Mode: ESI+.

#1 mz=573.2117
137.0596 92 C8H9O2+
151.0390 100 C8H7O3+
175.0751 15 C11H11O2+
189.0547 14 C11H9O3+
213.0898 15
215.1065 19 C14H15O2+
219.0657 25 C12H11O4+
259.0957 17 C15H15O4+
297.1128 14 C18H17O4+
375.1600 18 C24H23O4+
Result: Best ion formula, uncertain: C33H33O9+. Eluted at 206 s.

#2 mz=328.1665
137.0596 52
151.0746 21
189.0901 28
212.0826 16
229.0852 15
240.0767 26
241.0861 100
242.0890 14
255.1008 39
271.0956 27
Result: Reads as calcium adduct ion (CaC14H28N2O4+). Eluted at 251 s.

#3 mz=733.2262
137.0589 6 C8H9O2+
151.0384 76 C8H7O3+
421.3135 10
422.3163 6
439.3178 5
509.1876 5
581.1826 8
644.0121 5
731.2105 29
733.2271 100 C40H38NaO12+ precursor
Result: Best ion formula, uncertain: C40H38NaO12+. This ion alone may not settle the call. Eluted at 200 s.

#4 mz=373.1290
137.0583 9
145.0645 7 C10H9O+
151.0394 100 C8H7O3+
151.0753 7 C9H11O2+
205.0824 8
219.1039 12
285.0776 35
286.0802 7
300.0993 29 C17H16O5+•
301.1048 12
Result: Best ion formula, uncertain: C20H21O7+. This ion alone may not settle the call. Eluted at 193 s.

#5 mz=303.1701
124.0761 8 C7H10NO+
148.0750 7 C9H10NO+
166.0858 8 C9H12NO2+
215.1187 17 C13H15N2O+ (C4H8O2 lost)
228.1261 9
229.1335 7 C14H17N2O+ (C3H6O2 lost)
230.1405 15 C14H18N2O+•
243.1490 100 C15H19N2O+ (C2H4O2 lost)
244.1518 11
303.1709 22 C17H23N2O3+ precursor
Result: Tentatively CCC1=C(C)C(=O)NC1=Cc1[nH]c(C)c(CCC(=O)O)c1C or a related isomer (C17H22N2O3, [M+H]+). Likely class: Tetrapyrroles and derivatives. Eluted at 196 s.
Candidates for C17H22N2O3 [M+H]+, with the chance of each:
  CCC1=C(C)C(=O)NC1=Cc1[nH]c(C)c(CCC(=O)O)c1C, p=0.20
  CCC1=C(CC)C(=Cc2[nH]cc(CCC(=O)O)c2C)NC1=O, p=0.04
  CCC1=C(C)C(=O)NC1=Cc1cc(C)c(CCCC(=O)O)[nH]1, p=0.03
  none of these, p=0.73

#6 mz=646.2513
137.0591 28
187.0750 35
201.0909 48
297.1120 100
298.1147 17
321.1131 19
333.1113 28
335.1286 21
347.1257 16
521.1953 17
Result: Unassigned. Eluted at 254 s.

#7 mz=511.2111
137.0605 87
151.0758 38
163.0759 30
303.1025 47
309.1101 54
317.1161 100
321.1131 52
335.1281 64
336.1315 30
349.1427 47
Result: Reads as calcium adduct ion (CaC18H39N4O8S+). Eluted at 228 s.

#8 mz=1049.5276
138.0551 3
151.0389 24 C8H7O3+
204.0840 3
259.0937 4 C13H16NaO4+
309.1147 3 C10H22NaO9+
339.1250 4 C11H24NaO10+
370.2031 2
703.2471 8
704.2621 4
1049.5310 100
Result: Ion C52H82NaO20+, likely [M+Na]+ of C52H82O20; structure open. This ion alone may not settle the call. Eluted at 223 s.

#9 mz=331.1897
122.0361 6
133.0646 21 C9H9O+
137.0594 100 C8H9O2+ from *Cc1ccc(O)c(OC)c1
138.0633 8
147.1173 5 C11H15+
175.1116 18 C12H15O+
Result: Likely dihydroguaiaretic acid, COc1cc(CC(C)C(C)Cc2ccc(O)c(OC)c2)ccc1O (C20H26O4, [M+H]+). Likely class: Dibenzylbutane lignans. Eluted at 260 s.
Candidates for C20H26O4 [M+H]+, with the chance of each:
  dihydroguaiaretic acid, COc1cc(CC(C)C(C)Cc2ccc(O)c(OC)c2)ccc1O, p=0.73
  none of these, p=0.27

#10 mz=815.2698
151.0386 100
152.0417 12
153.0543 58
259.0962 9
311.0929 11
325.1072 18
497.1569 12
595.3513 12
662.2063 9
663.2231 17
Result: Small ions: 153.0543 C8H9O3+, 151.0386 C8H7O3+. Eluted at 232 s.

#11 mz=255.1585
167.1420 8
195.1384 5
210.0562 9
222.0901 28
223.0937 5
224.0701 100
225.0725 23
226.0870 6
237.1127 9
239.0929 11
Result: Best ion formula, uncertain: C14H23O4+. A better scan would help confirm this. Some main peaks are unassigned, so the spectrum may be mixed. Eluted at 209 s.

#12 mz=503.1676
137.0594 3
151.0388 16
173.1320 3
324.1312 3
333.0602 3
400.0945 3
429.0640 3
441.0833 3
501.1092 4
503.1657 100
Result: Small ions: 173.1320 C13H17+. Eluted at 194 s.

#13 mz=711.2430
137.0590 12 C8H9O2+
151.0391 100 C8H7O3+
152.0422 8
153.0556 10
233.0797 11 C13H13O4+
259.0977 8
297.1125 7 C18H17O4+
309.1118 7 C19H17O4+
311.1308 9
357.1329 7 C20H21O6+
Result: Best ion formula, uncertain: C40H39O12+. Eluted at 198 s.

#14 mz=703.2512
137.0593 9 C8H9O2+
151.0394 18 C8H7O3+
152.0425 2
153.0540 3 C8H9O3+
201.0942 2
259.0989 3
297.1100 6 C16H18NaO4+
369.1169 2 C17H21O9+
701.2203 2
703.2507 100 C40H40NaO10+ precursor
Result: Tentatively Ramonanin B, (rel)-, C=C1C(c2ccc(O)c(OC)c2)OC(c2ccc(O)c(OC)c2)C12CCC1=C(C2)C(c2ccc(O)c(OC)c2)OC1c1ccc(O)c(OC)c1 (C40H40O10, [M+Na]+). Eluted at 226 s.
Candidates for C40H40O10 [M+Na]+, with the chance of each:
  Ramonanin B, (rel)-, C=C1C(c2ccc(O)c(OC)c2)OC(c2ccc(O)c(OC)c2)C12CCC1=C(C2)C(c2ccc(O)c(OC)c2)OC1c1ccc(O)c(OC)c1, p=0.52
  none of these, p=0.48

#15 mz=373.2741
137.0594 33 C8H9O2+
145.1008 30 C11H13+
151.0380 29 C8H7O3+
153.0551 20 C8H9O3+
167.0694 45 C9H11O3+
181.0849 32 C10H13O3+
203.1057 23 C13H15O2+
254.2047 28
355.2642 100
356.2654 23
Result: Composition C24H37O3+; not identified further. Eluted at 214 s.
Candidates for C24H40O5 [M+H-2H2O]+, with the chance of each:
  cholic acid, CC(CCC(=O)O)C1CCC2C3C(O)CC4CC(O)CCC4(C)C3CC(O)C12C, p=0.30
  none of these, p=0.70

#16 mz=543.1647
151.0391 100 C8H7O3+
152.0421 11
364.1305 8
391.1175 25 C23H19O6+
392.1214 8
Result: Best ion formula, uncertain: C31H27O9+. Eluted at 242 s.

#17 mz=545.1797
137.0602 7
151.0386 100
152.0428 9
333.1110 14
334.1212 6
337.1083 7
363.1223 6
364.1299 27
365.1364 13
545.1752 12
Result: Tentative formulas, best first: C30H26N4NaO5+ (score 0.10, explains 95%). Eluted at 247 s.

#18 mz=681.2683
137.0596 31 C8H9O2+
151.0388 100 C8H7O3+
152.0422 8
153.0538 7 C8H9O3+
163.0754 4 C10H11O2+
191.0702 5 C11H11O3+
259.0979 11
297.1123 15 C18H17O4+
307.0979 5
339.1222 5 C20H19O5+
Result: Tentatively Ramonanin B, (rel)-, C=C1C(c2ccc(O)c(OC)c2)OC(c2ccc(O)c(OC)c2)C12CCC1=C(C2)C(c2ccc(O)c(OC)c2)OC1c1ccc(O)c(OC)c1 (C40H40O10, [M+H]+). Eluted at 218 s.
Candidates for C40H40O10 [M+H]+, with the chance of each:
  Ramonanin B, (rel)-, C=C1C(c2ccc(O)c(OC)c2)OC(c2ccc(O)c(OC)c2)C12CCC1=C(C2)C(c2ccc(O)c(OC)c2)OC1c1ccc(O)c(OC)c1, p=0.69
  none of these, p=0.31

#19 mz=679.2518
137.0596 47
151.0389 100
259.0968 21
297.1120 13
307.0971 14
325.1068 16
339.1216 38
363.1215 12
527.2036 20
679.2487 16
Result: Small ions: 137.0596 C8H9O2+. Eluted at 242 s.

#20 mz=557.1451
137.0588 6 C8H9O2+
151.0390 100 C8H7O3+
152.0429 8
253.0505 5
281.0445 37 C16H9O5+
282.0468 6
283.0607 8 C16H11O5+
433.0919 27 C24H17O8+
434.0981 6
557.1431 7 C31H25O10+ precursor
Result: Ion C31H25O10+, likely [M+H]+ of C31H24O10; structure open. Eluted at 208 s.

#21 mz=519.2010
137.0598 8 C8H9O2+
151.0386 15 C8H7O3+
173.0575 5
201.0910 5 C13H13O2+
205.0860 11 C12H13O3+
233.0808 100 C13H13O4+
234.0840 13
349.1452 6
473.1950 19 C29H29O6+ (CH2O2 lost)
474.2007 7
Result: Best ion formula, uncertain: C30H31O8+. Eluted at 224 s.

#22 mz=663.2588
137.0596 100 C8H9O2+
151.0388 71 C8H7O3+
191.0703 20 C11H11O3+
297.1123 71 C18H17O4+
298.1157 14
309.1118 12 C19H17O4+
321.1129 21 C20H17O4+
323.1278 13 C20H19O4+
335.1278 19 C21H19O4+
483.1804 13 C30H27O6+
Result: Best ion formula, uncertain: C40H39O9+. Eluted at 215 s.

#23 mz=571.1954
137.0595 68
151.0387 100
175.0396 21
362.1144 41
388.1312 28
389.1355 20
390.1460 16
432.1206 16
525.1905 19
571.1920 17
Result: Mass differences fit CH2O2 to 525.1905. Small ions: 137.0595 C8H9O2+. Eluted at 230 s.

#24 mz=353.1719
105.0702 38 C8H9+
107.0855 48 C8H11+
109.1012 34 C8H13+
119.0860 44 C9H11+
121.1016 41 C9H13+
133.1015 44 C10H13+
137.0598 100 C8H9O2+
147.1163 66 C11H15+
160.9916 44
175.1117 38 C12H15O+
Result: Ion C20H26NaO4+, likely [M+Na]+ of C20H26O4; structure open. Eluted at 259 s.
Candidates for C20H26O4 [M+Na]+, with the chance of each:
  dihydroguaiaretic acid, COc1cc(CC(C)C(C)Cc2ccc(O)c(OC)c2)ccc1O, p=0.47
  none of these, p=0.53

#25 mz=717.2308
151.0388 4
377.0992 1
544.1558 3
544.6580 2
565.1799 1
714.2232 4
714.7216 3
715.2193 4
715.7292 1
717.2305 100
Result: Composition C40H38NaO11+; not identified further. This ion alone may not settle the call. Eluted at 207 s.

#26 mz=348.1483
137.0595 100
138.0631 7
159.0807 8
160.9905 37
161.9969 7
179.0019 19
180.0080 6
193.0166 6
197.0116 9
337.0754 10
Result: Reads as calcium adduct ion (CaC17H26NO4+). Eluted at 248 s.

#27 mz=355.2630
107.0854 27 C8H11+
119.0868 26
133.1009 30 C10H13+
145.1011 43 C11H13+
147.1175 35 C11H15+
159.1168 47 C12H15+
203.0695 40
213.1643 29 C16H21+
353.1570 83
355.2639 100 C24H35O2+ precursor
Result: Ion C24H35O2+, likely [M+H-2H2O]+ of C24H38O4; structure open. Likely class: Steroids and steroid derivatives. Eluted at 213 s.
Candidates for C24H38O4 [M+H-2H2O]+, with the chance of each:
  Apocholic acid, CC(CCC(=O)O)C1CCC2=C3CCC4CC(O)CCC4(C)C3CC(O)C21C, p=0.16
  CC(CCC(=O)O)C1CCC2C3C(O)CC4CCC=CC4(C)C3CC(O)C12C, p=0.10
  none of these, p=0.74

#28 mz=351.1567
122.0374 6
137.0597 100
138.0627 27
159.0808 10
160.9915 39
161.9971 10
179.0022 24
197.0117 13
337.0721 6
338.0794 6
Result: Ion C20H24NaO4+, likely [M+Na]+ of C20H24O4; structure open. Some main peaks are unassigned, so the spectrum may be mixed. Eluted at 248 s.

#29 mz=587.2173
85.0284 47 C4H5O2+
111.0440 40 C6H7O2+
129.0544 100 C6H9O3+
147.0654 93 C6H11O4+
153.0545 30 C8H9O3+
171.0638 25
225.0755 41 C11H13O5+
239.0912 45 C12H15O5+
243.0853 36 C11H15O6+
279.1077 45 C11H19O8+
Result: Best ion formula, uncertain: C23H39O17+. Likely class: Organooxygen compounds. Eluted at 222 s.

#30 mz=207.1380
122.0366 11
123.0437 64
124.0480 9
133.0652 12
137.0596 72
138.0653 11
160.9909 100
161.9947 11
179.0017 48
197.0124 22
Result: Best ion formula, uncertain: C13H19O2+. This spectrum alone may not be enough to confirm it. Some main peaks are unassigned, so the spectrum may be mixed. Eluted at 260 s.
